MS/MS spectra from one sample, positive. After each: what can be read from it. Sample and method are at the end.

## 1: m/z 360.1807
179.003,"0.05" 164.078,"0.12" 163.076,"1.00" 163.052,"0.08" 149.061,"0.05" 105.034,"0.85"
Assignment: [M+NH4]+ of C20H22O5; best candidate, uncertain: Di(propylene glycol) dibenzoate, CC(COCC(C)OC(=O)c1ccccc1)OC(=O)c1ccccc1. (p = 0.62). RT 3.6 min.
Structure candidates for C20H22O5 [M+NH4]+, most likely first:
Di(propylene glycol) dibenzoate, CC(COCC(C)OC(=O)c1ccccc1)OC(=O)c1ccccc1, p=62%
2-(2-benzoyloxypropoxy)propyl benzoate, CC(COC(=O)c1ccccc1)OCC(C)OC(=O)c1ccccc1, p=14%
2-(1-benzoyloxypropan-2-yloxy)propyl benzoate, CC(COC(=O)c1ccccc1)OC(C)COC(=O)c1ccccc1, p=6%
3-(3-benzoyloxypropoxy)propyl benzoate, O=C(OCCCOCCCOC(=O)c1ccccc1)c1ccccc1, p=4%
other, p=14%

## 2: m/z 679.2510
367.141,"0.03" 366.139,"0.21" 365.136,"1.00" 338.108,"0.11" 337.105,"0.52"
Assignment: Tentative composition C38H40NaO10+. This ion alone may not settle the call. (p = 0.63). RT 3.8 min.

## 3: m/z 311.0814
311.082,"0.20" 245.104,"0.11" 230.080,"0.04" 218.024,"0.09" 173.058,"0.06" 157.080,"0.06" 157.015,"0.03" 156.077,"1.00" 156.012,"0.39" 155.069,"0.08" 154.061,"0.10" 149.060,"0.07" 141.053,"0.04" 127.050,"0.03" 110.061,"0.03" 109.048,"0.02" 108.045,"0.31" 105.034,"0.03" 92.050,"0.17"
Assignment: Likely Sulfadimethoxine, COc1cc(NS(=O)(=O)c2ccc(N)cc2)nc(OC)n1 (C12H14N4O4S, [M+H]+). (p = 0.79). RT 3.8 min.
Structure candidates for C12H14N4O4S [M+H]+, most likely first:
Sulfadimethoxine, COc1cc(NS(=O)(=O)c2ccc(N)cc2)nc(OC)n1, p=79%
sulphamoprine, COc1cc(OC)nc(NS(=O)(=O)c2ccc(N)cc2)n1, p=9%
Sulfadoxine, COc1ncnc(NS(=O)(=O)c2ccc(N)cc2)c1OC, p=5%
other, p=7%

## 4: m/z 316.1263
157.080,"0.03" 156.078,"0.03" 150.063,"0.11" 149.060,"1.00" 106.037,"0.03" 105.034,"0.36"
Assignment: Likely Diethylene glycol dibenzoate, O=C(OCCOCCOC(=O)c1ccccc1)c1ccccc1 (C18H18O5, [M+H]+). What was isolated is the M+1 isotope of that ion. (p = 0.81). RT 3.9 min.

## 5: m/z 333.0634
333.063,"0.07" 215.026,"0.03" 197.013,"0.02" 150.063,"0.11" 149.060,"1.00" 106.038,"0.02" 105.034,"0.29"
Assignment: Likely Sulfadimethoxine, COc1cc(NS(=O)(=O)c2ccc(N)cc2)nc(OC)n1 (C12H14N4O4S, [M+Na]+). Class: Benzene and substituted derivatives. This ion alone may not settle the call. (p = 0.74). RT 3.9 min.

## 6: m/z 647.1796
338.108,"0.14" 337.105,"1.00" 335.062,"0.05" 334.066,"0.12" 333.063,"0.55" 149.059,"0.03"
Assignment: Tentative formulas, best first: C27H35O18+, score 0.31. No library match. RT 3.9 min.

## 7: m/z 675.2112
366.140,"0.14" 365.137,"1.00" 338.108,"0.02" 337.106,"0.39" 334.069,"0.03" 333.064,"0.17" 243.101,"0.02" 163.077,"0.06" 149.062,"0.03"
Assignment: Tentative formulas, best first: C36H35O13+, score 0.15. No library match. RT 3.9 min.

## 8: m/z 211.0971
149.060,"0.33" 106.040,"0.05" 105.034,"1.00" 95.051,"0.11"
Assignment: Assigned ions: 149.060 C9H9O2+, 105.034 C7H5O+. Likely 2-(2-Hydroxyethoxy)ethyl benzoate, O=C(OCCOCCO)c1ccccc1 (C11H14O4, [M+H]+). Class: Benzene and substituted derivatives. (p = 0.74). RT 4.0 min.
Structure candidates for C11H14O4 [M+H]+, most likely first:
2-(2-Hydroxyethoxy)ethyl benzoate, O=C(OCCOCCO)c1ccccc1, p=74%
other, p=26%

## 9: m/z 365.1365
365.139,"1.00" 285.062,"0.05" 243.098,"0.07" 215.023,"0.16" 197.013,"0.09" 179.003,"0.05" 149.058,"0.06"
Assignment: Tentative composition C20H22NaO5+. A better scan would help confirm this. RT 4.1 min.

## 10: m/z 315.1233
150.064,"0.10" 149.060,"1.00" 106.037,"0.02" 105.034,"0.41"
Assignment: [M+H]+ of C18H18O5; best candidate, uncertain: Diethylene glycol dibenzoate, O=C(OCCOCCOC(=O)c1ccccc1)c1ccccc1. (p = 0.56). RT 4.2 min.
Structure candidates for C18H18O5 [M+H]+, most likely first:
Diethylene glycol dibenzoate, O=C(OCCOCCOC(=O)c1ccccc1)c1ccccc1, p=56%
other, p=44%

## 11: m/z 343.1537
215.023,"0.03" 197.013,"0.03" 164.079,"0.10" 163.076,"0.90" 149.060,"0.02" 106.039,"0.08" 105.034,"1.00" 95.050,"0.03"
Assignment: Assigned ions: 163.076 C10H11O2+, 105.034 C7H5O+. [M+H]+ of C20H22O5; best candidate, uncertain: Di(propylene glycol) dibenzoate, CC(COCC(C)OC(=O)c1ccccc1)OC(=O)c1ccccc1. (p = 0.60). RT 4.3 min.
Structure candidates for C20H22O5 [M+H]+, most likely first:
Di(propylene glycol) dibenzoate, CC(COCC(C)OC(=O)c1ccccc1)OC(=O)c1ccccc1, p=60%
2-(2-benzoyloxypropoxy)propyl benzoate, CC(COC(=O)c1ccccc1)OCC(C)OC(=O)c1ccccc1, p=11%
3-(3-benzoyloxypropoxy)propyl benzoate, O=C(OCCCOCCCOC(=O)c1ccccc1)c1ccccc1, p=10%
2-(1-benzoyloxypropan-2-yloxy)propyl benzoate, CC(COC(=O)c1ccccc1)OC(C)COC(=O)c1ccccc1, p=9%
other, p=10%

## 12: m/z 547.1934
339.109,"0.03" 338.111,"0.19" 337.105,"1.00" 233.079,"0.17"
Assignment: Tentative formulas, best first: C26H31N2O11+, score 0.11. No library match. RT 4.4 min.

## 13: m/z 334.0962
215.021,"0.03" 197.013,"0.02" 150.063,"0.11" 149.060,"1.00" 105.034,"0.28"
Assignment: No confident formula. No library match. RT 4.4 min.

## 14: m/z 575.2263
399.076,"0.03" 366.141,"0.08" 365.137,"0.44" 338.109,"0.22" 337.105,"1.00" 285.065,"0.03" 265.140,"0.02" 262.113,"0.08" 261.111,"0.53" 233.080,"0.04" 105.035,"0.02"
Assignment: Tentative composition C31H36NaO9+. (p = 0.60). RT 4.5 min.

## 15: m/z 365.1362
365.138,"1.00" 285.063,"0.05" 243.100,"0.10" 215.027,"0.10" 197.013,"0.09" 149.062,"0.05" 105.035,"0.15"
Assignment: [M+Na]+ of C20H22O5; a weak lead is Di(propylene glycol) dibenzoate, CC(COCC(C)OC(=O)c1ccccc1)OC(=O)c1ccccc1 or something close to it. A better scan would help confirm this. (p = 0.59). RT 4.7 min.
Structure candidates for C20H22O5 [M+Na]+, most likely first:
Di(propylene glycol) dibenzoate, CC(COCC(C)OC(=O)c1ccccc1)OC(=O)c1ccccc1, p=10%
3-(3-benzoyloxypropoxy)propyl benzoate, O=C(OCCCOCCCOC(=O)c1ccccc1)c1ccccc1, p=5%
2-(2-benzoyloxypropoxy)propyl benzoate, CC(COC(=O)c1ccccc1)OCC(C)OC(=O)c1ccccc1, p=4%
[2-(benzoyloxymethyl)-2-(hydroxymethyl)butyl] benzoate, CCC(CO)(COC(=O)c1ccccc1)COC(=O)c1ccccc1, p=3%
other, p=78%

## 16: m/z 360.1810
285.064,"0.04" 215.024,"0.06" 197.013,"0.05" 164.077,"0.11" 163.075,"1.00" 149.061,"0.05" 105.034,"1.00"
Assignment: Main product ions: 163.075 C10H11O2+, 149.061 C9H9O2+, 105.034 C7H5O+. [M+NH4]+ of C20H22O5; best candidate, uncertain: Di(propylene glycol) dibenzoate, CC(COCC(C)OC(=O)c1ccccc1)OC(=O)c1ccccc1. Class: Benzene and substituted derivatives. (p = 0.62). RT 4.9 min.
Structure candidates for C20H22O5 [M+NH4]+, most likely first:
Di(propylene glycol) dibenzoate, CC(COCC(C)OC(=O)c1ccccc1)OC(=O)c1ccccc1, p=62%
2-(2-benzoyloxypropoxy)propyl benzoate, CC(COC(=O)c1ccccc1)OCC(C)OC(=O)c1ccccc1, p=14%
2-(1-benzoyloxypropan-2-yloxy)propyl benzoate, CC(COC(=O)c1ccccc1)OC(C)COC(=O)c1ccccc1, p=6%
3-(3-benzoyloxypropoxy)propyl benzoate, O=C(OCCCOCCCOC(=O)c1ccccc1)c1ccccc1, p=4%
other, p=14%

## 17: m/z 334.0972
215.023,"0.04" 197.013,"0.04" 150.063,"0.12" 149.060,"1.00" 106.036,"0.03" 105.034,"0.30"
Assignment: No confident formula. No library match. RT 4.9 min.

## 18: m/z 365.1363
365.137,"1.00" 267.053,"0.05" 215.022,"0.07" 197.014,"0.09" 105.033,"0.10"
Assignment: Tentative composition C20H22NaO5+. A better scan would help confirm this. RT 5.2 min.

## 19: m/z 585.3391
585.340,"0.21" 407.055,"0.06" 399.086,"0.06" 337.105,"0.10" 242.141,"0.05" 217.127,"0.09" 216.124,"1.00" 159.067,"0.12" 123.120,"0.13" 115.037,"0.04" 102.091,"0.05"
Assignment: Tentative composition C29H49N2O10+. (p = 0.58). RT 5.3 min.

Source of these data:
Instrument: maXis
Run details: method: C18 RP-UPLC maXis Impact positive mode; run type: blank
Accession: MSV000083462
